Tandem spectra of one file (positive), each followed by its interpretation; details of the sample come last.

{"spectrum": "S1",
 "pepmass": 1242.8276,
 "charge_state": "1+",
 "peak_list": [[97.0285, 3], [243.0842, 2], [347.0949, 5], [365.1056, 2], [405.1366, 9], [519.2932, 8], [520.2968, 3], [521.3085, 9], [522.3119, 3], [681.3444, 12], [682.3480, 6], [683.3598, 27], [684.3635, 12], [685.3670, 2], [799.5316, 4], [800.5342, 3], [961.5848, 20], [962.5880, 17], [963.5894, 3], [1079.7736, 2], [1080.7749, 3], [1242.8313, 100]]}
Low-mass fragments fit 97.0285 C5H5O2+. Retention 9.3 min.

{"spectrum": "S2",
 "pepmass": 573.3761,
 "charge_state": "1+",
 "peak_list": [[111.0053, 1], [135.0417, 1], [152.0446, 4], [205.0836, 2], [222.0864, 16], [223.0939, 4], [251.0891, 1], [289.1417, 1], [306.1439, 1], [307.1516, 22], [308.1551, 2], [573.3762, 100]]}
Ranked ion formulas (unconfirmed): C32H54NaO7+ (score 0.55, explains 89%). If right, neutral C32H54O7, [M+Na]+. Retention 6.2 min.

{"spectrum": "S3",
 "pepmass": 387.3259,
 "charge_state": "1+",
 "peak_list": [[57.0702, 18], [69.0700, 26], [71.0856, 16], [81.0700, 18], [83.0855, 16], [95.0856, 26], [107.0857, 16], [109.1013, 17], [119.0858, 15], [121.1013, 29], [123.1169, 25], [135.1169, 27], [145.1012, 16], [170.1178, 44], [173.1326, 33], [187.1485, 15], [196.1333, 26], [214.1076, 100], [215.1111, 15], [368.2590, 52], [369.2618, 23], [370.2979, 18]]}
Ion formula probably C26H43O2+. (p = 0.57). Retention 7.0 min.

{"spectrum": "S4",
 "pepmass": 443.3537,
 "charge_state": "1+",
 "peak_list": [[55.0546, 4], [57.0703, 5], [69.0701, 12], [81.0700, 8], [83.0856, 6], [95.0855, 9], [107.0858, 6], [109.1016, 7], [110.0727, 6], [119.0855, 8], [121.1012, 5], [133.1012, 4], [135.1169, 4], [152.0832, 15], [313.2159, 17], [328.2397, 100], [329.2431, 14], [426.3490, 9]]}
Low-mass fragments fit 119.0855 C9H11+, 109.1016 C8H13+, 95.0855 C7H11+, 81.0700 C6H9+, 69.0701 C5H9+. Retention 9.2 min.

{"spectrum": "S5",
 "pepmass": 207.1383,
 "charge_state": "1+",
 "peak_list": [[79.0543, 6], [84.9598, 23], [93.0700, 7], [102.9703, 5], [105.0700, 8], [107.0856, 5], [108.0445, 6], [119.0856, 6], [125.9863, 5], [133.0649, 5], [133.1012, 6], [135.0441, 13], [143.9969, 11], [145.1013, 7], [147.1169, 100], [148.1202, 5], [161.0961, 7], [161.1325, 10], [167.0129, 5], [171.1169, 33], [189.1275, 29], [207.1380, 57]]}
Neutral losses: H2O to 189.1275, 2 H2O to 171.1169, CH2O2 to 161.1325, C2H4O2 to 147.1169. Likely formula C13H18O2 ([M+H]+, ion C13H19O2+). (p = 0.80). Retention 6.2 min.
Structure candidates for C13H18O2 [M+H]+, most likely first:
- 5-[2-(2-bicyclo[2.2.1]hept-3-enyl)ethyl]oxolan-2-one, O=C1CCC(CCC2C=C3CCC2C3)O1: 0.04
- CC1=CC23OC(=O)CC2CCCC3CC1: 0.04
- spiro[adamantane-2,5'-oxolane]-2'-one, O=C1CCC2(O1)C1CC3CC(C1)CC2C3: 0.04
- something else: 0.88

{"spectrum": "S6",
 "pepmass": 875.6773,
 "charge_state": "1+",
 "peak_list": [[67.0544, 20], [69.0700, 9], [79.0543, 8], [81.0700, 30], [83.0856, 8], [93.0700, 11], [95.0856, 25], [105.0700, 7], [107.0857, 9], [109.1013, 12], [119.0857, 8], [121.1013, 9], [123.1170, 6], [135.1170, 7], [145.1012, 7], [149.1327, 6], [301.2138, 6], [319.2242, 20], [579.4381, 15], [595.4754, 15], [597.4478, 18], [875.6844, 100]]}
Low-mass fragments fit 109.1013 C8H13+, 95.0856 C7H11+, 93.0700 C7H9+, 81.0700 C6H9+, 67.0544 C5H7+. Retention 12.0 min.

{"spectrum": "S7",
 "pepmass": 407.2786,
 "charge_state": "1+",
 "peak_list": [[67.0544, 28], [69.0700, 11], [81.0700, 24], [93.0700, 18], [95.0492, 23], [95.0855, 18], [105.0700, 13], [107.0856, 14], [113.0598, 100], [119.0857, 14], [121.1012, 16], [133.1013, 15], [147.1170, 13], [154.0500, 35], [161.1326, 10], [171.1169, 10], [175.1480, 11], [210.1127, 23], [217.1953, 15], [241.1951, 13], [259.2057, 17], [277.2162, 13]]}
Ion formula probably C24H39O5+. This scan alone may not settle the call. (p = 0.66). Retention 6.0 min.

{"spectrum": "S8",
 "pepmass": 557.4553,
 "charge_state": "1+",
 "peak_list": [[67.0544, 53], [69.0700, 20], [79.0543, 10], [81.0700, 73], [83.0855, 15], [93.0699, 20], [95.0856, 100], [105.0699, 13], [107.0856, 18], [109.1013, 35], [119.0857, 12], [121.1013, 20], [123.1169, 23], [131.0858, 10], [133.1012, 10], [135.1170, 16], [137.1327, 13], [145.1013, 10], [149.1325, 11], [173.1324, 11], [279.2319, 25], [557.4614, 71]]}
Low-mass fragments fit 123.1169 C9H15+, 109.1013 C8H13+, 95.0856 C7H11+, 81.0700 C6H9+, 67.0544 C5H7+. Ranked ion formulas (unconfirmed): C36H61O4+ (score 0.88, explains 100%). Retention 8.6 min.

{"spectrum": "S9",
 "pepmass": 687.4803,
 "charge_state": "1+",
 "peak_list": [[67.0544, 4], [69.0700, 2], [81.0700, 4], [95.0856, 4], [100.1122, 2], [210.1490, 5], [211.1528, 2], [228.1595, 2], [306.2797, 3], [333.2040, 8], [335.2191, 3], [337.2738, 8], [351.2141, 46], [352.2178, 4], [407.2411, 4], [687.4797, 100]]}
Low-mass fragments fit 95.0856 C7H11+, 81.0700 C6H9+, 67.0544 C5H7+. Retention 8.2 min.

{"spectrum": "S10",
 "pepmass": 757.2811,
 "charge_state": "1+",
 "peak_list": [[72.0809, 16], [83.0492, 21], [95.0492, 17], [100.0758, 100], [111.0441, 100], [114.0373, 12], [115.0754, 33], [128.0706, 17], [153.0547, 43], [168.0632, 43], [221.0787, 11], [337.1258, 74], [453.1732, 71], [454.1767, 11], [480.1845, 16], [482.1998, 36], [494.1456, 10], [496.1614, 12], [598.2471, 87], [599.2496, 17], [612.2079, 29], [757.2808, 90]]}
Low-mass fragments fit 153.0547 C8H9O3+, 115.0754 C6H11O2+, 111.0441 C6H7O2+, 100.0758 C5H10NO+, 83.0492 C5H7O+. Retention 6.1 min.

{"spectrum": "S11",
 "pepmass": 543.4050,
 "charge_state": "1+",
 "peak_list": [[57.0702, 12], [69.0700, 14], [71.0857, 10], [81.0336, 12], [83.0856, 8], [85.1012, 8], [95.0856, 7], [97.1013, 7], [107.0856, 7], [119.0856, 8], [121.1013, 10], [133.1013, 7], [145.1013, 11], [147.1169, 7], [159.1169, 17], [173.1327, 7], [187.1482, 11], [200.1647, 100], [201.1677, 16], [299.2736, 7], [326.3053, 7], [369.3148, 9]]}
The ion is C34H55O5+. Another ion of the same compound would help confirm this. Retention 7.0 min.

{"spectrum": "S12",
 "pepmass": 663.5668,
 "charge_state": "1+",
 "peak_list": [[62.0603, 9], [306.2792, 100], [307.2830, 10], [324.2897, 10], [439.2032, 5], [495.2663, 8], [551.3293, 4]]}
Low-mass fragments fit 62.0603 C2H8NO+. Ranked ion formulas (unconfirmed): C40H75N2O5+ (score 0.34, explains 66%). Retention 9.0 min.

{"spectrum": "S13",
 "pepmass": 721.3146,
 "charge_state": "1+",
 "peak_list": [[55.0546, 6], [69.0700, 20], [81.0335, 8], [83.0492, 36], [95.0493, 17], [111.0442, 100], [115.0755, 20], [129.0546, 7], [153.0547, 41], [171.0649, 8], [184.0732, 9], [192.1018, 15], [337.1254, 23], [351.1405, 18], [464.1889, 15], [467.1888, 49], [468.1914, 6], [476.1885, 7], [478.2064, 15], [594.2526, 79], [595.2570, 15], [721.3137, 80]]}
Low-mass fragments fit 153.0547 C8H9O3+, 115.0755 C6H11O2+, 111.0442 C6H7O2+, 83.0492 C5H7O+, 69.0700 C5H9+. Ranked ion formulas (unconfirmed): C30H49N4O16+ (score 0.21, explains 100%). Retention 6.3 min.

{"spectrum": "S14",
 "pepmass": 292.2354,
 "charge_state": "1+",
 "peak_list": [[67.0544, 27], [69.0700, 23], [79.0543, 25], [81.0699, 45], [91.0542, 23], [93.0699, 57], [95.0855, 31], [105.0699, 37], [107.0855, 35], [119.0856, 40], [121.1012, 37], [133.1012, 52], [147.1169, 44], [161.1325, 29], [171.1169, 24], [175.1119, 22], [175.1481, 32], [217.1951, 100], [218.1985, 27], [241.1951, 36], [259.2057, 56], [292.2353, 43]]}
Low-mass fragments fit 95.0855 C7H11+, 91.0542 C7H7+, 81.0699 C6H9+, 79.0543 C6H7+, 67.0544 C5H7+. Possible markers: 91.0542 (benzyl or tropylium). Retention 6.1 min.

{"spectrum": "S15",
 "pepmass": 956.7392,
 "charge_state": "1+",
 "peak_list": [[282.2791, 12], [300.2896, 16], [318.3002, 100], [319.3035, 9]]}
Probably Hex2Cer 42:1;O2, C54H103NO13, as [M+H-H2O]+. (p = 0.77). Retention 6.0 min.

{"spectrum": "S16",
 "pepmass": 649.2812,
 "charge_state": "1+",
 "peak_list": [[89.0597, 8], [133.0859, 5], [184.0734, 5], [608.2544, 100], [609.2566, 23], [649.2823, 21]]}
Low-mass fragments fit 89.0597 C4H9O2+. Ranked ion formulas (unconfirmed): C28H45N2O15+ (score 0.10, explains 82%). Retention 7.3 min.

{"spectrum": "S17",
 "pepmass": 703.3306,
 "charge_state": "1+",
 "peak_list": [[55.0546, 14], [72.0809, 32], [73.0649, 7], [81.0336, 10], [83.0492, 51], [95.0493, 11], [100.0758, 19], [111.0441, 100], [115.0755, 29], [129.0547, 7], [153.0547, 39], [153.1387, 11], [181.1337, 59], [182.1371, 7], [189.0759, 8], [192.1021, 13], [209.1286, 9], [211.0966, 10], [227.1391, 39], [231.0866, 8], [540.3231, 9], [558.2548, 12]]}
Low-mass fragments fit 153.0547 C8H9O3+, 115.0755 C6H11O2+, 111.0441 C6H7O2+, 83.0492 C5H7O+, 72.0809 C4H10N+. Ranked ion formulas (unconfirmed): C39H45F2N4O6+ (score 0.84, explains 100%). If right, neutral C39H44F2N4O6, [M+H]+. Retention 6.2 min.

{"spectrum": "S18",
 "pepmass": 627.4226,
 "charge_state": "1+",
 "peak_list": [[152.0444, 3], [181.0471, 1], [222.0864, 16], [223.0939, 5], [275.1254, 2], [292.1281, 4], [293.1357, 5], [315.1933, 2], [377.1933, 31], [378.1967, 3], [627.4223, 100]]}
Unknown. Retention 7.1 min.

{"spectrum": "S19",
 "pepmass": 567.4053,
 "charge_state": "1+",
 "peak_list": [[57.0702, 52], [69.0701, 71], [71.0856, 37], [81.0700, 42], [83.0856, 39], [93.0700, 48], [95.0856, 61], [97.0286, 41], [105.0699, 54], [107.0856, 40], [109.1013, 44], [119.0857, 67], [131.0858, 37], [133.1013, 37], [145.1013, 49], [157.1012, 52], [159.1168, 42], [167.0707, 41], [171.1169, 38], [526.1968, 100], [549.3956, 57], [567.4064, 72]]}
Neutral losses: H2O to 549.3956. Low-mass fragments fit 119.0857 C9H11+, 105.0699 C8H9+, 95.0856 C7H11+, 69.0701 C5H9+, 57.0702 C4H9+. Retention 6.0 min.

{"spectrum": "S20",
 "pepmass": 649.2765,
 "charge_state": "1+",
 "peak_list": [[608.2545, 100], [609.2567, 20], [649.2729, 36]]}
Ranked ion formulas (unconfirmed): C30H46N2NaO10S+ (score 0.35, explains 74%). Retention 8.2 min.

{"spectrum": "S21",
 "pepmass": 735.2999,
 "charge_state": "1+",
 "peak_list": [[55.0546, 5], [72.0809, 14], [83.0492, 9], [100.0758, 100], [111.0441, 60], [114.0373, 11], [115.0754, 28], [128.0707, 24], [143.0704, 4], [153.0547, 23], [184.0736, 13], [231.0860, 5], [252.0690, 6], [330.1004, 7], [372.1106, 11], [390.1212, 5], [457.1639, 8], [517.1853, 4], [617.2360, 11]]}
Low-mass fragments fit 153.0547 C8H9O3+, 128.0707 C6H10NO2+, 115.0754 C6H11O2+, 111.0441 C6H7O2+, 100.0758 C5H10NO+. Retention 6.2 min.

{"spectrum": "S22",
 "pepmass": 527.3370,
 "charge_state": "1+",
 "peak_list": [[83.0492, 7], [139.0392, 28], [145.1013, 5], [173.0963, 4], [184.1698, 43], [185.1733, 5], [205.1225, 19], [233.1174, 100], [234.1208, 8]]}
Ion formula probably C32H47O6+. Another ion of the same compound would help confirm this. (p = 0.85). Retention 7.3 min.

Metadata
Organism or sample type: Alternaria
Acquired on: Q Exactive
Preparation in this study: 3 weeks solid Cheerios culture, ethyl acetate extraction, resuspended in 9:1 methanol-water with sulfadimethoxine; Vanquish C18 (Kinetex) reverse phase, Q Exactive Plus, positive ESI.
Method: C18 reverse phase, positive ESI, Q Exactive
Time: 3 weeks
Material: fungal culture extract
Extract: ethyl acetate
Title: Chemical and Genetic Fungal Diversity
